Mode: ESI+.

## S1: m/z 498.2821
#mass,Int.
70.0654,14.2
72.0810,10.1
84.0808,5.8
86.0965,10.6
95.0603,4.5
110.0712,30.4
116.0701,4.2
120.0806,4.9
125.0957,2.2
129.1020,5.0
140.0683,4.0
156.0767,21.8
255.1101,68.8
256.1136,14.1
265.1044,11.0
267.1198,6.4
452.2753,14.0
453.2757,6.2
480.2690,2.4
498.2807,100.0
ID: Losses from the precursor: CH2O2 to 452.2753. By mass alone: 120.0806 C8H10N+, 116.0701 C5H10NO2+, 95.0603 C5H7N2+, 86.0965 C5H12N+, 84.0808 C5H10N+, 72.0810 C4H10N+, 70.0654 C4H8N+. Tentative formulas, best first: C24H40N3O8+, score 0.19. Observed at 138 s.

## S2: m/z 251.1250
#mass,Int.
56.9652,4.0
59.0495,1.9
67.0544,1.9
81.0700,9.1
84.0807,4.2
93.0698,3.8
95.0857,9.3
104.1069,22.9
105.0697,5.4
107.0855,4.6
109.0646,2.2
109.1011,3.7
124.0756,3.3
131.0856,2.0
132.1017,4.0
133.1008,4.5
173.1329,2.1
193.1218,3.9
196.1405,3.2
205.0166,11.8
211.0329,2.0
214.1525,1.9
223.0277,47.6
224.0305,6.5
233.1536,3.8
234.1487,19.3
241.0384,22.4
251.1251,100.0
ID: Ion C12H20NaO4+, likely [M+Na]+ of C12H20O4; structure open. Some main peaks are unassigned, so the spectrum may be mixed. Observed at 137 s.

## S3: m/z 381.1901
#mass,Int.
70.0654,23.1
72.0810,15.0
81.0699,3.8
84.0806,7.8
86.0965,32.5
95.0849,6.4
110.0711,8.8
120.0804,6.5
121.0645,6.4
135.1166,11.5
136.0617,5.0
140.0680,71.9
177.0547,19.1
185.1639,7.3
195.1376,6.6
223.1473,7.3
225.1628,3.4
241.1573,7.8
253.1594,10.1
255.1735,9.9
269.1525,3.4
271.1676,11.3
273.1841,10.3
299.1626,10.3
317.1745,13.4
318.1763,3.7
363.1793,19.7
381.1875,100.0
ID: Losses from the precursor: H2O to 363.1793, CH2O2 + H2O to 317.1745. By mass alone: 135.1166 C10H15+, 120.0804 C8H10N+, 95.0849 C7H11+, 86.0965 C5H12N+, 84.0806 C5H10N+, 81.0699 C6H9+, 72.0810 C4H10N+, 70.0654 C4H8N+. Observed at 136 s.

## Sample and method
Species: Mus musculus
Acquired on: Q Exactive
Study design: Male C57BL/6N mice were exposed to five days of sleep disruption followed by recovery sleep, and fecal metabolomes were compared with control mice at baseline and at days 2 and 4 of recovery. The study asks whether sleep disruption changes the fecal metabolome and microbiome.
Run details: material: feces; strain: C57BL/6N; method: C18 UHPLC, Q Exactive, positive mode
Project: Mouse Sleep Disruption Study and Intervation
